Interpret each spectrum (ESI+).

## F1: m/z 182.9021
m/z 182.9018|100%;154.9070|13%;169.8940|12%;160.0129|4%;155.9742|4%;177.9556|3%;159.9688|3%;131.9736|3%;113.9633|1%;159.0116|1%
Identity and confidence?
Reads as inorganic or metal-containing ion. RT = 44 s

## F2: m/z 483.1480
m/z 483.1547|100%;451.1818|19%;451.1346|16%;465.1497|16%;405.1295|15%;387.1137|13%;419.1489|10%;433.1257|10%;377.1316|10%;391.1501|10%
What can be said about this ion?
No annotation. RT = 243 s

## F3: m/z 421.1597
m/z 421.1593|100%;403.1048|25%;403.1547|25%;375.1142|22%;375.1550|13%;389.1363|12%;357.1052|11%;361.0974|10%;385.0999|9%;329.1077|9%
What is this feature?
No confident match or formula. RT = 128 s

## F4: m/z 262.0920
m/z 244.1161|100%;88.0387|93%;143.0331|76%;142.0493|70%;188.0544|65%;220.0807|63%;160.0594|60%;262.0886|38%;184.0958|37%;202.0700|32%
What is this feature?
Losses from the precursor: C2H2O to 220.0807, C2H4O2 to 202.0700. Small ions: 142.0493 C6H8NO3+, 88.0387 C3H6NO2+. RT = 59 s

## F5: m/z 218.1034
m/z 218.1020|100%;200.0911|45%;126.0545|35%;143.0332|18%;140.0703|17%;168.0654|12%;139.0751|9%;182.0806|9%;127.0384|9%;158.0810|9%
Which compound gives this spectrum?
Losses from the precursor: C2H4O2 to 158.0810. Small ions: 158.0810 C7H12NO3+, 140.0703 C7H10NO2+, 139.0751 C8H11O2+, 127.0384 C6H7O3+, 126.0545 C6H8NO2+. RT = 51 s

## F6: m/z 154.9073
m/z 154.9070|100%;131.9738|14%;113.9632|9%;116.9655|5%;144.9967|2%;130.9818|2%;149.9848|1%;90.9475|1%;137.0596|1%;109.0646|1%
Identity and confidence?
Reads as inorganic or metal-containing ion. RT = 43 s

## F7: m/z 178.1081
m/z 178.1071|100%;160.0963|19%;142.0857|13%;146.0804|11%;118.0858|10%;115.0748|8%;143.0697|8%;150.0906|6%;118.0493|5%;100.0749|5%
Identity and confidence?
Tentative composition C8H12N5+. RT = 37 s

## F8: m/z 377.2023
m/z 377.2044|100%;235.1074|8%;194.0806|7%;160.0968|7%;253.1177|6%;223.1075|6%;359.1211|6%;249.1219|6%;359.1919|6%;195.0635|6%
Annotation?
Losses from the precursor: H2O to 359.1919. RT = 54 s

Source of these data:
Source given for the study: environmental samples
Acquired on: Q Exactive
Material: deep seawater dissolved organic matter
Setting: GOSHIP cruise, Pacific, deep water (>500 m)
Study: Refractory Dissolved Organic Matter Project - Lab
Tags: dissolved organic matter
Repository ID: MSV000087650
